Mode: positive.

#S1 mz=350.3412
{"msms": [[71.085, 6, "C5H11+"], [81.070, 6, "C6H9+"], [88.112, 26, "C5H14N+"], [95.085, 9, "C7H11+"], [97.101, 3, "C7H13+"], [105.070, 7, "C8H9+"], [109.101, 5, "C8H13+"], [121.101, 2, "C9H13+"], [133.102, 3], [156.138, 5, "C9H18NO+"], [198.187, 3], [226.218, 2], [263.213, 3], [350.342, 100, "C23H44NO+ precursor"]]}
ID: [M+H]+ of C23H43NO; probably amylamine-C18:2, CCCCCC=CCC=CCCCCCCCC(=O)NCCCCC or a near isomer. Class: Fatty Acyls. tR 17.5 min.
Structure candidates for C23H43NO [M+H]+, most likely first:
- amylamine-C18:2, CCCCCC=CCC=CCCCCCCCC(=O)NCCCCC, p=33%
- not listed, p=67%

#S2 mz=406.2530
{"msms": [[91.054, 8, "C7H7+"], [119.085, 11, "C9H11+ from *C(C)(C)c1ccccc1"], [196.112, 42, "C14H14N+"], [406.254, 100, "C30H32N+ precursor"]]}
ID: Likely diAMS, CC(C)(c1ccccc1)c1ccc(Nc2ccc(C(C)(C)c3ccccc3)cc2)cc1 (C30H31N, [M+H]+). Class: Benzene and substituted derivatives. tR 17.5 min.
Structure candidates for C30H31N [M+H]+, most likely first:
- diAMS, CC(C)(c1ccccc1)c1ccc(Nc2ccc(C(C)(C)c3ccccc3)cc2)cc1, p=83%
- not listed, p=17%

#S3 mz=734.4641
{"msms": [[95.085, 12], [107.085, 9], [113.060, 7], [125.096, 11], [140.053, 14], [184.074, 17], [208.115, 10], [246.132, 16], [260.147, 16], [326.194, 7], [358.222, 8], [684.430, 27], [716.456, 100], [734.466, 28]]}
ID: By mass alone: 125.096 C8H13O+, 113.060 C6H9O2+, 107.085 C8H11+, 95.085 C7H11+. No confident formula. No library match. tR 17.5 min.

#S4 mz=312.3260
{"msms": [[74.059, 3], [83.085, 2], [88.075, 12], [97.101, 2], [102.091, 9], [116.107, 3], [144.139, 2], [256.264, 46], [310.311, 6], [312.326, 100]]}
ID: Ion formula C20H42NO+; adduct and structure open. tR 17.7 min.

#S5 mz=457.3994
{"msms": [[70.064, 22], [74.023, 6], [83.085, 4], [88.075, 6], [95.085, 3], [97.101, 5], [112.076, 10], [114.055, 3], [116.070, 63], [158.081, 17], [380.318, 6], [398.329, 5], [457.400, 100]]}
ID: Formula candidates: C26H53N2O4+ (85% of fragment height). The first would be C26H52N2O4 as [M+H]+. Under C26H53N2O4+: assigned ions: 158.081 C7H12NO3+, 116.070 C5H10NO2+, 114.055 C5H8NO2+, 112.076 C6H10NO+, 97.101 C7H13+, 95.085 C7H11+, 88.075 C4H10NO+, 83.085 C6H11+, 74.023 C2H4NO2+, 70.064 C4H8N+. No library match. tR 17.8 min.

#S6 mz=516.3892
{"msms": [[104.107, 100, "C5H14NO+"], [132.102, 21, "C6H14NO2+"], [516.389, 47, "C28H54NO7+ precursor"]]}
ID: [M+H]+ of C28H53NO7; a weak lead is LDGCC 18:1, CCCCCCCCC=CCCCCCCCC(=O)OCC(O)COC(OCC[N+](C)(C)C)C(=O)[O-] or something close to it. tR 17.9 min.
Structure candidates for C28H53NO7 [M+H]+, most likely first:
- LDGCC 18:1, CCCCCCCCC=CCCCCCCCC(=O)OCC(O)COC(OCC[N+](C)(C)C)C(=O)[O-], p=63%
- not listed, p=37%

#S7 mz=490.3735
{"msms": [[86.096, 4, "C5H12N+"], [104.107, 100, "C5H14NO+"], [105.110, 6], [132.102, 24, "C6H14NO2+"], [490.375, 62, "C26H52NO7+ precursor"]]}
ID: [M+H]+ of C26H51NO7; probably LDGCC 16:0, CCCCCCCCCCCCCCCC(=O)OCC(O)COC(OCC[N+](C)(C)C)C(=O)[O-] or a near isomer. tR 17.9 min.
Structure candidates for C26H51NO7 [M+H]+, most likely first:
- LDGCC 16:0, CCCCCCCCCCCCCCCC(=O)OCC(O)COC(OCC[N+](C)(C)C)C(=O)[O-], p=84%
- not listed, p=16%

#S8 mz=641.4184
{"msms": [[107.085, 5, "C8H11+"], [119.085, 7, "C9H11+"], [121.101, 7, "C9H13+"], [145.101, 6, "C11H13+"], [157.101, 8, "C12H13+"], [159.117, 6, "C12H15+"], [165.091, 10, "C10H13O2+"], [171.117, 7, "C13H15+"], [183.116, 5, "C14H15+"], [203.143, 7, "C14H19O+"], [215.143, 8, "C15H19O+"], [221.154, 11, "C14H21O2+"], [549.358, 14, "C35H49O5+ loss of C7H8"], [641.420, 100, "C42H57O5+ precursor"]]}
ID: Ion formula C42H57O5+; adduct and structure open. tR 17.9 min.
Structure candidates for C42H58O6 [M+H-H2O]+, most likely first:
- Fucoxanthin, CC(=O)OC1CC(C)(C)C(=C=CC(C)=CC=CC(C)=CC=CC=C(C)C=CC=C(C)C(=O)CC23OC2(C)CC(O)CC3(C)C)C(C)(O)C1, p=23%
- not listed, p=77%

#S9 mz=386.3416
{"msms": [[105.070, 100, "C8H9+"], [122.096, 12, "C8H12N+"], [386.342, 58, "C26H44NO+ precursor"]]}
ID: Tentatively the lipid FA 18:1 amide of phenethylamine (C26H43NO, [M+H]+). tR 18.2 min.

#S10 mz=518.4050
{"msms": [[104.107, 100, "C5H14NO+"], [132.102, 21, "C6H14NO2+"], [518.405, 60, "C28H56NO7+ precursor"]]}
ID: Ion formula probably C28H56NO7+. tR 18.4 min.
Structure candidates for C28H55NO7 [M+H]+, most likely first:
- LDGCC 18:0, CCCCCCCCCCCCCCCCCC(=O)OCC(O)COC(OCC[N+](C)(C)C)C(=O)[O-], p=33%
- not listed, p=67%

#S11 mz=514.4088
{"msms": [[81.069, 5, "C6H9+"], [95.085, 10, "C7H11+"], [104.107, 98, "C5H14NO+"], [132.102, 19, "C6H14NO2+"], [236.149, 17, "C10H22NO5+"], [514.411, 100, "C29H56NO6+ precursor"]]}
ID: Ion formula probably C29H56NO6+. tR 18.5 min.

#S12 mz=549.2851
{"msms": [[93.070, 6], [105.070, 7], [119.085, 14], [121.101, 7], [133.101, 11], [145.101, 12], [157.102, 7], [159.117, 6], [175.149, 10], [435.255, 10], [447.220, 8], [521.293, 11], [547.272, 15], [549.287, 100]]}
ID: By mass alone: 145.101 C11H13+, 133.101 C10H13+, 121.101 C9H13+, 119.085 C9H11+, 105.070 C8H9+, 93.070 C7H9+. No confident formula. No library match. tR 18.8 min.

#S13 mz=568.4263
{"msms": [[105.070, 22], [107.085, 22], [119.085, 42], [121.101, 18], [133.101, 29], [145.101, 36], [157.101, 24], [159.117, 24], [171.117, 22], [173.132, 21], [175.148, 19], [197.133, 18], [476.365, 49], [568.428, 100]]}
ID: By mass alone: 173.132 C13H17+, 159.117 C12H15+, 157.101 C12H13+, 145.101 C11H13+, 133.101 C10H13+, 121.101 C9H13+, 119.085 C9H11+, 107.085 C8H11+, 105.070 C8H9+. Formula candidates: C36H59NO2P+ (100% of fragment height). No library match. tR 18.9 min.

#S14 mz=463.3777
{"msms": [[71.085, 4, "C5H11+"], [81.069, 6, "C6H9+"], [85.102, 6, "C6H13+"], [95.086, 6, "C7H11+"], [105.069, 12, "C8H9+"], [109.064, 6, "C7H9O+"], [123.080, 9, "C8H11O+"], [127.075, 20, "C7H11O2+"], [139.075, 61, "C8H11O2+"], [177.092, 8], [347.330, 4, "C24H43O+"], [445.369, 30], [463.379, 100, "C29H51O4+ precursor"]]}
ID: C29H51O4+; most likely C29H50O4 as [M+H]+. No structure assigned. tR 19.0 min.
Structure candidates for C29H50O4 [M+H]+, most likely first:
- Alpha-Tocospiro A, CC(=O)C1(O)C(C)=C(C)C(=O)C12CCC(C)(CCCC(C)CCCC(C)CCCC(C)C)O2, p=15%
- CC(=O)C12OC(C)(CCCC(C)CCCC(C)CCCC(C)C)CCC1(O)C(=O)C(C)=C2C, p=9%
- CC1=C(CCC(C)(O)CCCC(C)CCCC(C)CCCC(C)C)C(=O)C2(C)OC2(C)C1=O, p=5%
- CC1=C(C)C(=O)C2(C)OC(C)(CCCC(C)CCCC(C)CCCC(C)C)CCC2(O)C1=O, p=4%
- CC1=C(C)C(=O)C2(CCC(C)(O)CCCC(C)CCCC(C)CCCC(C)C)OC2(C)C1=O, p=4%
- not listed, p=63%

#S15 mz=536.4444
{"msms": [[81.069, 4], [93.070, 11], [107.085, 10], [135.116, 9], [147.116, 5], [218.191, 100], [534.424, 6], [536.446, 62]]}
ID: By mass alone: 135.116 C10H15+, 107.085 C8H11+, 93.070 C7H9+. No confident formula. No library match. tR 19.1 min.

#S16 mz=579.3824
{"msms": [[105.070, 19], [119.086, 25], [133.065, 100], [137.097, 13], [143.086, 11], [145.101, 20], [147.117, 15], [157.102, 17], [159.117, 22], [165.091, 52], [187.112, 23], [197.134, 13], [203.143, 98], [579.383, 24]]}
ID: By mass alone: 165.091 C10H13O2+, 147.117 C11H15+, 119.086 C9H11+, 105.070 C8H9+. No confident formula. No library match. tR 19.3 min.

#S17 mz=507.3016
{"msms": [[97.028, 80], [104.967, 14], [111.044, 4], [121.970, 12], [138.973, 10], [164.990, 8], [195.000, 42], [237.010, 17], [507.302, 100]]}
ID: By mass alone: 111.044 C6H7O2+, 97.028 C5H5O2+. No confident formula. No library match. tR 19.5 min.

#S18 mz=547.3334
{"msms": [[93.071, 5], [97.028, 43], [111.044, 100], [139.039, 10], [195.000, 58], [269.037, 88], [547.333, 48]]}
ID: By mass alone: 139.039 C7H7O3+, 111.044 C6H7O2+, 97.028 C5H5O2+. Formula candidates: C28H48N2NaO7+ (94% of fragment height). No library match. tR 19.6 min.

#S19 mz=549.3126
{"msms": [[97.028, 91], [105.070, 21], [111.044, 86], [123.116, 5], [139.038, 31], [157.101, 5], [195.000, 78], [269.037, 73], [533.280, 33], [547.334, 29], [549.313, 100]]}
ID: By mass alone: 139.038 C7H7O3+, 123.116 C9H15+, 111.044 C6H7O2+, 105.070 C8H9+, 97.028 C5H5O2+. No confident formula. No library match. tR 19.6 min.

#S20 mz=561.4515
{"msms": [[81.069, 14, "C6H9+"], [91.054, 15, "C7H7+"], [95.086, 15, "C7H11+"], [105.069, 15, "C8H9+"], [121.101, 18, "C9H13+"], [133.101, 30, "C10H13+"], [147.116, 20, "C11H15+"], [171.117, 9, "C13H15+"], [187.150, 5], [213.164, 28, "C16H21+"], [231.174, 48, "C16H23O+"], [305.212, 30], [313.274, 100], [561.452, 55, "C35H61O5+ precursor"]]}
ID: Ion formula probably C35H61O5+. tR 19.8 min.

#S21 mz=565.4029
{"msms": [[105.070, 13, "C8H9+"], [119.086, 12, "C9H11+"], [121.102, 7, "C9H13+"], [133.065, 100, "C9H9O+"], [134.068, 7], [139.112, 9, "C9H15O+ from *C1=C(C)C(=O)CCC1(C)C"], [145.101, 8, "C11H13+"], [147.117, 8, "C11H15+"], [157.101, 9, "C12H13+"], [185.133, 8], [203.143, 58], [215.144, 7], [363.268, 12, "C26H35O+"], [565.404, 14, "C40H53O2+ precursor"]]}
ID: Likely Canthaxanthin (Euglenanone), CC(C=CC=C(C)C=CC1=C(C)C(=O)CCC1(C)C)=CC=CC=C(C)C=CC=C(C)C=CC1=C(C)C(=O)CCC1(C)C (C40H52O2, [M+H]+). Class: Prenol lipids. tR 20.0 min.
Structure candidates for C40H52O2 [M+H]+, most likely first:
- Canthaxanthin (Euglenanone), CC(C=CC=C(C)C=CC1=C(C)C(=O)CCC1(C)C)=CC=CC=C(C)C=CC=C(C)C=CC1=C(C)C(=O)CCC1(C)C, p=73%
- CC(C=CC=C(C)C=CC1=CC(=O)C(C)CC1(C)C)=CC=CC=C(C)C=CC=C(C)C=CC1=C(C)C(=O)CCC1(C)C, p=5%
- CC(C=CC=C(C)C=CC1=C(C)C(=O)CCC1(C)C)=CC=CC=C(C)C=CC=C(C)C=CC1C=C(C)C(=O)CC1(C)C, p=3%
- not listed, p=19%

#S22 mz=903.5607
{"msms": [[503.246, 15, "C34H33NO3+•"], [521.257, 8], [538.257, 37, "C34H36NO5+"], [565.246, 33, "C35H35NO6+•"], [581.277, 8, "C36H39NO6+•"], [607.257, 13, "C37H37NO7+•"], [625.267, 36], [885.553, 5, "C55H73N4O6+ loss of H2O"], [903.563, 100, "C55H75N4O7+ precursor"]]}
ID: [M+H]+ of C55H74N4O7; a weak lead is C=Cc1c(C)c2cc3nc(c4c5nc(cc6[nH]c(cc1[nH]2)c(C)c6CC)C(C)=C5C(=O)OC4(O)C(=O)OC)C(CCC(=O)OCC=C(C)CCCC(C)CCCC(C)CCCC(C)C)C3C or something close to it. tR 21.9 min.
Structure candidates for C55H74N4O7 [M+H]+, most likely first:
- C=Cc1c(C)c2cc3nc(c4c5nc(cc6[nH]c(cc1[nH]2)c(C)c6CC)C(C)=C5C(=O)OC4(O)C(=O)OC)C(CCC(=O)OCC=C(C)CCCC(C)CCCC(C)CCCC(C)C)C3C, p=60%
- not listed, p=40%

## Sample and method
Species: Dichothrix
Acquired on: impact II
Preparation in this study: Organic extracts (MeOH; BuOH and EtOAc fractions of Dichothrix) analyzed by LC-MS/MS on a Bruker impact II.
Sample metadata: extract: ethyl acetate
Study: Sea Urchin Feeding studies
Repository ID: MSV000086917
